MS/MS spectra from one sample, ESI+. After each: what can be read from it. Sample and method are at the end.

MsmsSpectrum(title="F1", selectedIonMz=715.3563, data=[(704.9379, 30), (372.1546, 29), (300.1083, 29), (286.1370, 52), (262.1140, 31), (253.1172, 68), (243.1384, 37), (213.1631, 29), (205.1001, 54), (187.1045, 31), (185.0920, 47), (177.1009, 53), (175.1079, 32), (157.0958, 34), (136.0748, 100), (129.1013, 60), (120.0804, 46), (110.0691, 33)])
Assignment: Fragments with one fitting formula: 120.0804 C8H10N+. No formula scored well. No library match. Observed at 4.4 min.

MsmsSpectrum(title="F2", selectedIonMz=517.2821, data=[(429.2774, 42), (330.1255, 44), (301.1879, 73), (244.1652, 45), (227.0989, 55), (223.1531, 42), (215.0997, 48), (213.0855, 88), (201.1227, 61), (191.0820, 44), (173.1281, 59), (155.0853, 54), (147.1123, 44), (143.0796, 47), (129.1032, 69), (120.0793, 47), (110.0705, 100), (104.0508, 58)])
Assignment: Fragments with one fitting formula: 155.0853 C12H11+, 147.1123 C6H15N2O2+, 110.0705 C5H8N3+. No formula scored well. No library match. Observed at 4.2 min.

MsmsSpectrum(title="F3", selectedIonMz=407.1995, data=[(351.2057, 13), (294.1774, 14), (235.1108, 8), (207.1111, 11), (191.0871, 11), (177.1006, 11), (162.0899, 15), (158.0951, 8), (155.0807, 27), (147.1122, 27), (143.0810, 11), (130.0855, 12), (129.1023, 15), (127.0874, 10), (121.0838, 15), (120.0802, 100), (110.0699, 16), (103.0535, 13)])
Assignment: Fragments with one fitting formula: 147.1122 C6H15N2O2+, 127.0874 C6H11N2O+, 120.0802 C8H10N+, 103.0535 C8H7+. No formula scored well. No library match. Observed at 4.2 min.

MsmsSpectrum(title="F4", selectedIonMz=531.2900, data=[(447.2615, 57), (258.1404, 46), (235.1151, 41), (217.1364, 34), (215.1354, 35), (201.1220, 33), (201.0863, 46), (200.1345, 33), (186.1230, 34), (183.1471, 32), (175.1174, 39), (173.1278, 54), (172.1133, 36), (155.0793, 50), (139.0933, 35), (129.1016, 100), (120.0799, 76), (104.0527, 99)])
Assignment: Fragments with one fitting formula: 120.0799 C8H10N+. No formula scored well. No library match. Observed at 4.0 min.

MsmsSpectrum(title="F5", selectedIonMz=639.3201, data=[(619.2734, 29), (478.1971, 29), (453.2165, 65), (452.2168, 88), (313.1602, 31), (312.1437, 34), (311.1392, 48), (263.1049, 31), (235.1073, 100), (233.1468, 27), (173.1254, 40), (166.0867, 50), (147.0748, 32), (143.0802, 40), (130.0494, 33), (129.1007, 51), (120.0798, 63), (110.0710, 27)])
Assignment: Fragments with one fitting formula: 130.0494 C5H8NO3+. No formula scored well. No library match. Observed at 4.2 min.

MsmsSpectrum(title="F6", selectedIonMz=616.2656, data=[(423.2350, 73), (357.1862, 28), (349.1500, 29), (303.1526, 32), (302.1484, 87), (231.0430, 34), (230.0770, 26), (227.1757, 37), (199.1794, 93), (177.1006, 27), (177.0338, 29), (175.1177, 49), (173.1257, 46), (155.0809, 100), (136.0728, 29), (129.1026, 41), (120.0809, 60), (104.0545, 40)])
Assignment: Fragments with one fitting formula: 120.0809 C8H10N+. No formula scored well. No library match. Observed at 4.4 min.

MsmsSpectrum(title="F7", selectedIonMz=933.4774, data=[(933.4780, 100, "precursor"), (931.4891, 3), (915.4794, 3), (632.2944, 2), (625.3272, 2), (484.2176, 3), (472.2388, 3), (468.2201, 2), (445.2090, 3), (359.1866, 2), (358.1774, 6), (302.1464, 4), (245.0925, 3, "C13H13N2O3+"), (230.1139, 2), (187.1086, 2, "C11H13N3+•"), (175.1189, 5, "C6H15N4O2+"), (157.1026, 3), (129.1013, 3)])
Assignment: Best ion formula, uncertain: C46H65N10O11+. This ion alone may not settle the call. Observed at 4.3 min.

MsmsSpectrum(title="F8", selectedIonMz=505.2996, data=[(392.2140, 4), (277.1520, 3), (249.1590, 17, "C14H21N2O2+"), (231.1608, 2), (230.1566, 14), (229.1534, 100, "C11H21N2O3+"), (197.1286, 3), (187.1103, 3), (183.1483, 5, "C10H19N2O+"), (137.0802, 2), (136.0752, 29, "C8H10NO+"), (129.1019, 5), (120.0800, 6, "C8H10N+")])
Assignment: [M+H]+ of C26H40N4O6; a weak lead is CCC(C)C(NC(=O)C1CCCN1C(=O)C(NC(=O)C(N)Cc1ccc(O)cc1)C(C)CC)C(=O)O or something close to it. Observed at 4.1 min.
Chance of each structure for C26H40N4O6 [M+H]+: CCC(C)C(NC(=O)C1CCCN1C(=O)C(NC(=O)C(N)Cc1ccc(O)cc1)C(C)CC)C(=O)O 38%; CCC(C)C(NC(=O)C1CCCN1C(=O)C(CC(C)C)NC(=O)C(N)Cc1ccc(O)cc1)C(=O)O (in silico) 3%; CCC(C)C(NC(=O)C(N)Cc1ccc(O)cc1)C(=O)N1CCCC1C(=O)NC(CC(C)C)C(=O)O (in silico) 3%; none of these 56%

MsmsSpectrum(title="F9", selectedIonMz=561.3045, data=[(561.3079, 28, "precursor"), (299.1720, 26), (284.1947, 37), (278.1158, 64), (261.0895, 100), (260.1049, 65), (242.1478, 33), (217.1324, 25, "C13H17N2O+"), (215.1405, 25, "C13H17N3+•"), (213.0856, 26, "C9H13N2O4+"), (201.1217, 43), (173.1264, 29), (171.1103, 52), (143.1163, 43), (136.0738, 35), (129.1023, 51), (110.0712, 31, "C5H8N3+"), (101.0701, 33, "C4H9N2O+")])
Assignment: Best ion formula, uncertain: C24H45N6O7S+. Observed at 4.1 min.
Chance of each structure for C24H44N6O7S [M+H]+: CCC(C)C(NC(=O)C(C)NC(=O)C(N)C(C)C)C(=O)NC(CCC(N)=O)C(=O)NC(CCSC)C(=O)O 23%; CCC(C)C(NC(=O)C(C)NC(=O)CN)C(=O)NCC(=O)NC(CC(C)C)C(=O)NC(CCSC)C(=O)O 3%; none of these 74%

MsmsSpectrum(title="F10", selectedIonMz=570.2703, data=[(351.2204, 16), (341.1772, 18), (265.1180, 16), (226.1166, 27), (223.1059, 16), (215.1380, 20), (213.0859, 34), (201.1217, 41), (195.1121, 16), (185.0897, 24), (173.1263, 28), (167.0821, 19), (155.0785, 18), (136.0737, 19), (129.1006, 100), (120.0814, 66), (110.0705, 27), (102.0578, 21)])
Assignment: Fragments with one fitting formula: 120.0814 C8H10N+, 110.0705 C5H8N3+. No formula scored well. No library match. Observed at 4.1 min.

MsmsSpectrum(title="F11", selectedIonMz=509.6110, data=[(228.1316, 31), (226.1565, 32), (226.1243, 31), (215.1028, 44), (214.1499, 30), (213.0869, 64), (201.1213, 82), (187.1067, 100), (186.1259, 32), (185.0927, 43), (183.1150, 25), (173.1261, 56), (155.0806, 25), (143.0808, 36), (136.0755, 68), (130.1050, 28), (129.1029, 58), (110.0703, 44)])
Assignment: Fragments with one fitting formula: 143.0808 C6H11N2O2+, 110.0703 C5H8N3+. No formula scored well. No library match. Observed at 4.4 min.

MsmsSpectrum(title="F12", selectedIonMz=636.3329, data=[(636.3308, 75, "precursor"), (471.2561, 38), (453.2453, 43), (443.2589, 55, "C19H35N6O6+"), (358.1702, 43, "C14H24N5O6+"), (344.1923, 38), (330.1761, 87), (259.1018, 66), (244.1600, 33), (227.1059, 31, "C15H15O2+"), (214.1177, 34, "C9H16N3O3+"), (213.0878, 57), (202.0812, 53, "C7H12N3O4+"), (199.1079, 43, "C9H15N2O3+"), (171.1124, 33, "C8H15N2O2+"), (155.0811, 48, "C7H11N2O2+"), (129.1011, 100), (120.0808, 49, "C8H10N+")])
Assignment: C29H46N7O9+; most likely C29H45N7O9 as [M+H]+. No structure assigned. This scan alone may not settle the call. Observed at 3.9 min.

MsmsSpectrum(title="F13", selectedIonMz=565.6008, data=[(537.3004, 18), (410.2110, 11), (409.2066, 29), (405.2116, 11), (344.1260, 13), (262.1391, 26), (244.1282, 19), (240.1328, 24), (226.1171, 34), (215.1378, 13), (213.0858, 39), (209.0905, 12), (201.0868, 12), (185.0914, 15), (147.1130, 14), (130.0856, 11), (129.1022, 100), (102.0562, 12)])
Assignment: No formula scored well. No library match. Observed at 3.9 min.

MsmsSpectrum(title="F14", selectedIonMz=578.3127, data=[(472.2766, 24), (390.1962, 32, "C15H28N5O7+"), (314.1642, 25), (300.1576, 25, "C18H22NO3+"), (261.1572, 62), (235.1135, 29), (233.1647, 93, "C14H21N2O+"), (227.1023, 26, "C10H15N2O4+"), (201.0875, 29, "C8H13N2O4+"), (189.1224, 29, "C8H17N2O3+"), (187.1070, 27, "C8H15N2O3+"), (183.0722, 25), (155.0804, 33, "C7H11N2O2+"), (138.0682, 28, "C8H10O2+•"), (136.0765, 43), (129.1020, 72), (120.0795, 100, "C8H10N+"), (110.0707, 37, "C5H8N3+")])
Assignment: C28H44N5O8+; most likely C28H43N5O8 as [M+H]+. No structure assigned. Observed at 4.0 min.
Chance of each structure for C28H43N5O8 [M+H]+: CCC(C)C(NC(=O)C(N)Cc1ccccc1)C(=O)NC(CCC(=O)O)C(=O)NC(C)C(=O)NC(C(=O)O)C(C)C (in silico) 8%; CC(C)CC(NC(=O)C(N)Cc1ccccc1)C(=O)NC(CCC(=O)O)C(=O)NC(C)C(=O)NC(C(=O)O)C(C)C (in silico) 5%; none of these 87%

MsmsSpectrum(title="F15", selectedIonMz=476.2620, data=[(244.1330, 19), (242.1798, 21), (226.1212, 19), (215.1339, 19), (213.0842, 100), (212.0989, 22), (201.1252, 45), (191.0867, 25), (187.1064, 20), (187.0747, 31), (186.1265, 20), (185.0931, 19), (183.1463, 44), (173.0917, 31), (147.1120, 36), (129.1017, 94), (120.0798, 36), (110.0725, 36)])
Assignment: Fragments with one fitting formula: 147.1120 C6H15N2O2+, 120.0798 C8H10N+. No formula scored well. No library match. Observed at 4.0 min.

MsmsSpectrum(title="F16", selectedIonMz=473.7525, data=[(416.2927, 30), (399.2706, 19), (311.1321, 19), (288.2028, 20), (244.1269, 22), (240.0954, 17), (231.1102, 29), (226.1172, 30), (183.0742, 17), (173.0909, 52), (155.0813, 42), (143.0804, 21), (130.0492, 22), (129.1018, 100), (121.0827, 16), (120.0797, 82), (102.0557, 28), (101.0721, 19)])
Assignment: Fragments with one fitting formula: 130.0492 C5H8NO3+, 102.0557 C4H8NO2+. No formula scored well. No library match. Observed at 4.2 min.

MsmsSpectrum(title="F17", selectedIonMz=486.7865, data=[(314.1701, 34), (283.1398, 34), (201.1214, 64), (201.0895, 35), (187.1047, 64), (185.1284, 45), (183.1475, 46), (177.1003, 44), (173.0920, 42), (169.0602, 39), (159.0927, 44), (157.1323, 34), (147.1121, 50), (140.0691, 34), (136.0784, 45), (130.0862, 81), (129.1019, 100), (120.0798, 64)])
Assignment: Fragments with one fitting formula: 147.1121 C6H15N2O2+, 120.0798 C8H10N+. No formula scored well. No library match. Observed at 4.0 min.

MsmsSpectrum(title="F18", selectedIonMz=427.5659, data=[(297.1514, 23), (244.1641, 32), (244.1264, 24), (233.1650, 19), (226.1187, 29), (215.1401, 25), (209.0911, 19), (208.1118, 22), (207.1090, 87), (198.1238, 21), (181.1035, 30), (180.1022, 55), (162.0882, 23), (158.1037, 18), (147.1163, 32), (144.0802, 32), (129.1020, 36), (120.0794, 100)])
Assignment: Fragments with one fitting formula: 147.1163 C11H15+, 144.0802 C10H10N+. No formula scored well. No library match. Observed at 4.3 min.

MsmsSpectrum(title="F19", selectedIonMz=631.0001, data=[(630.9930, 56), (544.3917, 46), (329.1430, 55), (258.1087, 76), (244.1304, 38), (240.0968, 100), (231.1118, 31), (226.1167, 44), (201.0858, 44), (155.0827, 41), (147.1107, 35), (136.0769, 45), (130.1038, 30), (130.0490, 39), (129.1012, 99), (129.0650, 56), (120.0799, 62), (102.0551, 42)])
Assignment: Fragments with one fitting formula: 130.0490 C5H8NO3+, 129.0650 C5H9N2O2+, 120.0799 C8H10N+, 102.0551 C4H8NO2+. No formula scored well. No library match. Observed at 4.2 min.

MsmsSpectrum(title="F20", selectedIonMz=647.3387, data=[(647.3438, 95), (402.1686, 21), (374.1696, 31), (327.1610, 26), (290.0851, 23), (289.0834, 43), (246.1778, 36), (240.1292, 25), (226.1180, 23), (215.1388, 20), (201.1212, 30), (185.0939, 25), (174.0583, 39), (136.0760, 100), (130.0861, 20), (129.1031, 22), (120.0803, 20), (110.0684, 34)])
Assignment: Fragments with one fitting formula: 136.0760 C8H10NO+, 120.0803 C8H10N+. No formula scored well. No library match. Observed at 4.1 min.

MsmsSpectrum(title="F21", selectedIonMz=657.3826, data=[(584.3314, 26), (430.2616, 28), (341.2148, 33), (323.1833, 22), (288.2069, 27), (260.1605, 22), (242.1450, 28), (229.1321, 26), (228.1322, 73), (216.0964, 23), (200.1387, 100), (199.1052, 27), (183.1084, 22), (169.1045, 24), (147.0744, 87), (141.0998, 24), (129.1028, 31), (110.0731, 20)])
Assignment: No formula scored well. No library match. Observed at 4.1 min.

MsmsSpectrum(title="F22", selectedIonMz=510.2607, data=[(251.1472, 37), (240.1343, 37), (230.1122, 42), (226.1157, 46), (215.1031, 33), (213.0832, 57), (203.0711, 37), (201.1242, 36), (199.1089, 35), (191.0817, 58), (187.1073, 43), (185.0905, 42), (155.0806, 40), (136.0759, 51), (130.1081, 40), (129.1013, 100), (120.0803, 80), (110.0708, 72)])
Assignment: Fragments with one fitting formula: 136.0759 C8H10NO+, 120.0803 C8H10N+. No formula scored well. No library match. Observed at 4.4 min.

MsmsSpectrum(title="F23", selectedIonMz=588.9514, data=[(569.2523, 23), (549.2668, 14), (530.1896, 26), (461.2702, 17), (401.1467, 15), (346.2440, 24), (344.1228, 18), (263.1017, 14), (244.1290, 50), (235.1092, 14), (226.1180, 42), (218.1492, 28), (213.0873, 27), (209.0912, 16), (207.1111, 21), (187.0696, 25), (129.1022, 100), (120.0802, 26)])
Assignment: Fragments with one fitting formula: 120.0802 C8H10N+. No formula scored well. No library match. Observed at 3.9 min.

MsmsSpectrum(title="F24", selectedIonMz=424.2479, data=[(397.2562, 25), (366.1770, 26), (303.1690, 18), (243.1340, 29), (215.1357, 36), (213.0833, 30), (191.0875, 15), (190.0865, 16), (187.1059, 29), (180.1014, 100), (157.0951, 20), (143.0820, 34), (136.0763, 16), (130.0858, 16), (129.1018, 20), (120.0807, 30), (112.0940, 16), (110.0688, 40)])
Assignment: Fragments with one fitting formula: 136.0763 C8H10NO+, 120.0807 C8H10N+. No formula scored well. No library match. Observed at 4.4 min.

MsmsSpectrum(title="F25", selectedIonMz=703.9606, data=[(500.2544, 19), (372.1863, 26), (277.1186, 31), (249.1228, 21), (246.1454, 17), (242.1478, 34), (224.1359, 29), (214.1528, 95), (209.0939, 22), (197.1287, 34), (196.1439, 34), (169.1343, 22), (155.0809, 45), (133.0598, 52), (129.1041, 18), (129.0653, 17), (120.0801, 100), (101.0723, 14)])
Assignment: Fragments with one fitting formula: 129.0653 C5H9N2O2+, 120.0801 C8H10N+. No formula scored well. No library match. Observed at 4.3 min.

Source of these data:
Organism or sample type: Mus musculus
MS platform: maXis
Preparation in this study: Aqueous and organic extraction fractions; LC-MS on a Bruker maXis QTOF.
This injection: extract: aqueous
Data set: Mouse dataset
